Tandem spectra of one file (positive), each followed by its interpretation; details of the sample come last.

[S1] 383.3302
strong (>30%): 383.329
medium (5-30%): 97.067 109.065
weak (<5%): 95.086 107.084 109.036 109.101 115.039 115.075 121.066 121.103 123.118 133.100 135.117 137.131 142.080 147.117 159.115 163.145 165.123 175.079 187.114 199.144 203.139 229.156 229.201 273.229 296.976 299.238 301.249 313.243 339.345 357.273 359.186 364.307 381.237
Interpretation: Ion formula probably C27H43O+. A better scan would help confirm this. (p = 0.77). RT 526 s.
Assigned peaks: 95.086: C7H11+; 107.084: C8H11+; 109.065: C7H9O+; 109.101: C8H13+; 123.118: C9H15+; 133.100: C10H13+; 135.117: C10H15+; 137.131: C10H17+; 147.117: C11H15+; 299.238: C21H31O+ (C6H12 lost); 383.329: precursor

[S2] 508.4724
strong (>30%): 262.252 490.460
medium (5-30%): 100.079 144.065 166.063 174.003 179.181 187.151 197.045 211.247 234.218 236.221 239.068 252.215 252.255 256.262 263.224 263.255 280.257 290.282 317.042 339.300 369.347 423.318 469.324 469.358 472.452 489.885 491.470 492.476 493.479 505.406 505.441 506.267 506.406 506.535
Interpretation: Probably Cer 32:2;O2, C32H61NO3, as [M+H]+. (p = 0.74). RT 526 s.
Assigned peaks: 144.065: C6H10NO3+; 179.181: C13H23+; 256.262: C16H34NO+; 262.252: C18H32N+; 290.282: C20H36N+; 472.452: C32H58NO+ (2 H2O lost); 490.460: C32H60NO2+ (H2O lost)

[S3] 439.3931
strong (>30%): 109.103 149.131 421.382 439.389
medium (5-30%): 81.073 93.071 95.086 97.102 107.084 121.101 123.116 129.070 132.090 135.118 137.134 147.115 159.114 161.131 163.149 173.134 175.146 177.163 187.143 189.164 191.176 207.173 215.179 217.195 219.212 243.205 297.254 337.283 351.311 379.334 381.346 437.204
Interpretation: Ion formula probably C31H51O+. (p = 0.80). RT 527 s.
Possible structures for C31H50O [M+H]+ (probability): C=C(C)C(C)C=CC(C)C1CCC2(C)C3CCC4C(C)(C)C(O)CCC45CC35CCC12C, p=0.12; C=C(C)CC=CCC(C)C1CCC2(C)C3CCC4C(C)(C)C(O)CCC45CC35CCC12C, p=0.04; C=CC12CCC(C(C)C)C1C1CCC3C4(C)CCC(=O)C(C)(C)C4CCC3(C)C1(C)CC2, p=0.04; something else, p=0.80
Assigned peaks: 95.086: C7H11+; 97.102: C7H13+; 107.084: C8H11+; 121.101: C9H13+; 123.116: C9H15+; 129.070: C10H9+; 135.118: C10H15+; 161.131: C12H17+; 163.149: C12H19+; 175.146: C13H19+; 177.163: C13H21+; 189.164: C14H21+; 207.173: C14H23O+; 215.179: C16H23+; 217.195: C16H25+; 219.212: C16H27+; 379.334: C28H43+ (C3H8O lost); 421.382: C31H49+ (H2O lost); 439.389: precursor

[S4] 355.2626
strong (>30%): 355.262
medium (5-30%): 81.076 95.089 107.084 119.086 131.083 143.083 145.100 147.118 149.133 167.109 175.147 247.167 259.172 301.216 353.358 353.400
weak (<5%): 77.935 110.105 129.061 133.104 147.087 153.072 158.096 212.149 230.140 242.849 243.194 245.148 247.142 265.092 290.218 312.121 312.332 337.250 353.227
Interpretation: Ion formula probably C24H35O2+. RT 527 s.

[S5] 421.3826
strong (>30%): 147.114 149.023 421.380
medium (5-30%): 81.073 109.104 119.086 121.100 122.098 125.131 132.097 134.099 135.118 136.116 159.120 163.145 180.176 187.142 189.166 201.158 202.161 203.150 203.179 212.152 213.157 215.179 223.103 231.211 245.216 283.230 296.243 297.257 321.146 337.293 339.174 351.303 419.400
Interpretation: Ion formula probably C31H49+. Another ion of the same compound would help confirm this. RT 528 s.

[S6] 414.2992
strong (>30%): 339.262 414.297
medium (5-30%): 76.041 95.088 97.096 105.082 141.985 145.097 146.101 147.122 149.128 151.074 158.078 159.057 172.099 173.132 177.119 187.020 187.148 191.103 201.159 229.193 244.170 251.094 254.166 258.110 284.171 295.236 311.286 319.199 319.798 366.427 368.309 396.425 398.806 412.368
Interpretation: Ion formula probably C26H40NO3+. A better scan would help confirm this. RT 529 s.

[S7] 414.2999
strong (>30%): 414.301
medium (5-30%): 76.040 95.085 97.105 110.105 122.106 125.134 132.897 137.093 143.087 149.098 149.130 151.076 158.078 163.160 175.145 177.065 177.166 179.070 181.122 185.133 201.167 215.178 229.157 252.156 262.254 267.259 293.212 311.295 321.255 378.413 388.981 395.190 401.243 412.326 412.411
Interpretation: Ion formula probably C26H40NO3+. A better scan would help confirm this. RT 530 s.

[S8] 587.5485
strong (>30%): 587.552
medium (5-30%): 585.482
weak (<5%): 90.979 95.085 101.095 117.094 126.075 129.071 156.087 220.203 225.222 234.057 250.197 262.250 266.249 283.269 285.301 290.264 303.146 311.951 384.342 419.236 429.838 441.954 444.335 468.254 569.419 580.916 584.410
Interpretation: Ion formula probably C36H72N2NaO2+. Another ion of the same compound would help confirm this. RT 530 s.

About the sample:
Source: Homo sapiens
Mass spectrometer: impact
Study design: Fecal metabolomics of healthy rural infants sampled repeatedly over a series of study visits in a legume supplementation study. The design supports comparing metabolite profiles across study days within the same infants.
Time: day 12
Material: feces
Extract: ethanol-water (9:1)
Clinical group: healthy
Method: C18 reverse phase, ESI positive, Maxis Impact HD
Title: Malawi Legume Study
Keywords: Stool, metabolomics
Accession: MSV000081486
